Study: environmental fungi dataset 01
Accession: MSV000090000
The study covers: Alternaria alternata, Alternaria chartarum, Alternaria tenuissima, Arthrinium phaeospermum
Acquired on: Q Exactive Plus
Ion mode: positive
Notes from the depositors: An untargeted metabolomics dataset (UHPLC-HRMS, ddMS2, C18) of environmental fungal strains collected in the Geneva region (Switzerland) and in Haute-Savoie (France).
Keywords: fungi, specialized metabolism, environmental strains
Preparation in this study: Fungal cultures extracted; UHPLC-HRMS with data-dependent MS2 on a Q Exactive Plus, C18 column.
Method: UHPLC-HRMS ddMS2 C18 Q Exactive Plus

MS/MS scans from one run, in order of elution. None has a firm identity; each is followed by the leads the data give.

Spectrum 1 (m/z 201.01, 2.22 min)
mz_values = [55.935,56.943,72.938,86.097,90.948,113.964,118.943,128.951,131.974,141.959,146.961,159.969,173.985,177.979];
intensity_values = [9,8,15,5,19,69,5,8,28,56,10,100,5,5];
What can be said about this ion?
Reads as inorganic or metal-containing ion.

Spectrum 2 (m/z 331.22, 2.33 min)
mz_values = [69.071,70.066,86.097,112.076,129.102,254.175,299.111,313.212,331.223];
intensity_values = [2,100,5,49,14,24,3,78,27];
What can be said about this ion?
No annotation.

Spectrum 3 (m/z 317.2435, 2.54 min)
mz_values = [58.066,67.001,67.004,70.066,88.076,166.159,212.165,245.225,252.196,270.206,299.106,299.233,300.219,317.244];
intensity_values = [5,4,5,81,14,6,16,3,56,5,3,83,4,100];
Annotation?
Not annotated.

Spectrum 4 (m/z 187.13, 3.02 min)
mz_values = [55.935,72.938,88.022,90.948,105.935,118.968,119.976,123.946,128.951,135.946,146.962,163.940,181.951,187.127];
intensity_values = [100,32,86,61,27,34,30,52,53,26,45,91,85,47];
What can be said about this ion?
Reads as inorganic or metal-containing ion.

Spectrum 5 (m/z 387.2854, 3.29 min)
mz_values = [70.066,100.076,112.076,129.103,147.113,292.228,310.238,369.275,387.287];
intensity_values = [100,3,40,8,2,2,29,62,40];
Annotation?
No annotation.

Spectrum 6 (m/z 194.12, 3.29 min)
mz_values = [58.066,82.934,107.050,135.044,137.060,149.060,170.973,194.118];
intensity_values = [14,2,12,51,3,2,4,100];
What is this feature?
Unassigned.

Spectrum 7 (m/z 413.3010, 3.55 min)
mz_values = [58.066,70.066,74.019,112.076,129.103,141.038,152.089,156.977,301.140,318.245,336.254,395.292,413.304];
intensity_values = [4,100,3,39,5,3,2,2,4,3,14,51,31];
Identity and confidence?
Unassigned.

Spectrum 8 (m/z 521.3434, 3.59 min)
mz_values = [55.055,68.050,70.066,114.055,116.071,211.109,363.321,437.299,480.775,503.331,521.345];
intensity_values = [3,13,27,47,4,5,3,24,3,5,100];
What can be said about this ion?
Unknown.

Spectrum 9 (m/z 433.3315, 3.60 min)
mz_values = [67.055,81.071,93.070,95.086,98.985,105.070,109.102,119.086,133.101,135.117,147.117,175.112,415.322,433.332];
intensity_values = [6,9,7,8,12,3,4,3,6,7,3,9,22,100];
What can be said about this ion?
Unassigned.

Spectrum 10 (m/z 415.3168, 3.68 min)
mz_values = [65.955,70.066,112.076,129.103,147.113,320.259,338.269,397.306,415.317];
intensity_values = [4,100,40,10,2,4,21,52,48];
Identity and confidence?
No annotation.

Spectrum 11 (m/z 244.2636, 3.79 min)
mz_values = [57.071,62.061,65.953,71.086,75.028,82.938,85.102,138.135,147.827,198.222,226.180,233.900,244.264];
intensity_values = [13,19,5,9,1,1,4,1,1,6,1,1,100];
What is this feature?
Not annotated.

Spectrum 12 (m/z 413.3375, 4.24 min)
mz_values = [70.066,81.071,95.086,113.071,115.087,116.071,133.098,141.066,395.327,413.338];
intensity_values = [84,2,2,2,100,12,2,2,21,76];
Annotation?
Not annotated.

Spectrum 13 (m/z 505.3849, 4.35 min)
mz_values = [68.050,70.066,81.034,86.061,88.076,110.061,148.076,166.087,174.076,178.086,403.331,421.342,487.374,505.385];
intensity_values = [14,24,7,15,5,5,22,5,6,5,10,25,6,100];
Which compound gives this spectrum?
Not annotated.

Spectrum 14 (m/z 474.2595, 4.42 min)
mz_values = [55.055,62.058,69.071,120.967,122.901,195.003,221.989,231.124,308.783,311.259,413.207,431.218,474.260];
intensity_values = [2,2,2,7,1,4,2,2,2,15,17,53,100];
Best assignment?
Unknown.

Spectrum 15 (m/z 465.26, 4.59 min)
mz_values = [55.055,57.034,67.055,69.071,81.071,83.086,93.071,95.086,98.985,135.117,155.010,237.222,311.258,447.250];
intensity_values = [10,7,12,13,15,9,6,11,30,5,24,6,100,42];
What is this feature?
No annotation.

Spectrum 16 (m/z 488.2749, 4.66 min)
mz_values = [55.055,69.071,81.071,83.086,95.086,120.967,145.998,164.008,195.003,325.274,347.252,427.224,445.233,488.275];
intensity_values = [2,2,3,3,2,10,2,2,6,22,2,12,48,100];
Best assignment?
Unknown.

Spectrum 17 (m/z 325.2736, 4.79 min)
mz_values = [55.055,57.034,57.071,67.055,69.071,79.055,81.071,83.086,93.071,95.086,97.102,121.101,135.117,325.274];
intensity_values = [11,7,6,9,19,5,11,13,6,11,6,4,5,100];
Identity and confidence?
No annotation.

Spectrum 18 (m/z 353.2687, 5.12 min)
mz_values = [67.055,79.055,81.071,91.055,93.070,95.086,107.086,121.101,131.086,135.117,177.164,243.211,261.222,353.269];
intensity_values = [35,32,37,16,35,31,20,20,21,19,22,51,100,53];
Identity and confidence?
No annotation.

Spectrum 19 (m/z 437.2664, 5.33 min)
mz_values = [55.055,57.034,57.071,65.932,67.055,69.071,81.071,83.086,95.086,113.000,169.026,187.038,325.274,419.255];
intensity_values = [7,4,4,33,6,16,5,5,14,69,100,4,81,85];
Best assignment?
Unknown.

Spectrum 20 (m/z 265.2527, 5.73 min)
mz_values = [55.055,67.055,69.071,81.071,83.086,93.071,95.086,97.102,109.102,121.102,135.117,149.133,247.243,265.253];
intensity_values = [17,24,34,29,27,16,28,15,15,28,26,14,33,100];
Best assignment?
No annotation.

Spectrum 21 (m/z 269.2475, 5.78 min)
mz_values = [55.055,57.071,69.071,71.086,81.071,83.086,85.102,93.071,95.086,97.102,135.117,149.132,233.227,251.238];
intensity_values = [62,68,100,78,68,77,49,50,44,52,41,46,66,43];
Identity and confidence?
Unknown.

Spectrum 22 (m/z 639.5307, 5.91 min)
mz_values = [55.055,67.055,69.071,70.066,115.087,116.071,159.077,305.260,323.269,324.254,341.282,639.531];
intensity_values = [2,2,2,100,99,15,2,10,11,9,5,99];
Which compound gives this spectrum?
No annotation.

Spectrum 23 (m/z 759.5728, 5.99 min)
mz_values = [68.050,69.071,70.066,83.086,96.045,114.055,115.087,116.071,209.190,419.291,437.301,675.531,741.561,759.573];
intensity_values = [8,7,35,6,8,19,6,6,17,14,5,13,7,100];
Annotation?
Unknown.

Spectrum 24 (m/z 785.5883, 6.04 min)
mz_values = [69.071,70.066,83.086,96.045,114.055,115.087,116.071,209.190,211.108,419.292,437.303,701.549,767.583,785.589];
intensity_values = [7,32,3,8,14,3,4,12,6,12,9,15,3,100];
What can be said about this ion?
No annotation.

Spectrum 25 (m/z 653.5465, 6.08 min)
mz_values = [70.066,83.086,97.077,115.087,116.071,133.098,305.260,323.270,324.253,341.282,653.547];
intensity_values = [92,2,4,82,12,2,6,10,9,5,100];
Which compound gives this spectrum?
Unassigned.

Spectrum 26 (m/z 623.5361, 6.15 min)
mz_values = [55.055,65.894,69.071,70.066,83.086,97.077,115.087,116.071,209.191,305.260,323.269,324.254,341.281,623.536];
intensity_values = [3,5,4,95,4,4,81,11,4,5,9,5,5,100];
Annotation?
No confident match or formula.

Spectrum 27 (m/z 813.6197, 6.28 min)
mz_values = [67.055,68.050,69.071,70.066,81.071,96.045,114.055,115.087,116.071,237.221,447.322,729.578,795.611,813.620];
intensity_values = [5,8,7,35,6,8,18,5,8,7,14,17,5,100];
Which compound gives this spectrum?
Not annotated.

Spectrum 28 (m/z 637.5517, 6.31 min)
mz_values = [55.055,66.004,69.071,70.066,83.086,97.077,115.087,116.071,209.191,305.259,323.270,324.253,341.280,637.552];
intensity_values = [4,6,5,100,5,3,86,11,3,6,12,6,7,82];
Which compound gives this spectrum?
Unknown.

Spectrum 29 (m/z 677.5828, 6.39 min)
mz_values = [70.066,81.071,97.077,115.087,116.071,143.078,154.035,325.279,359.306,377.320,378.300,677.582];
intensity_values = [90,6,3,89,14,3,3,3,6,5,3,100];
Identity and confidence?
Unknown.
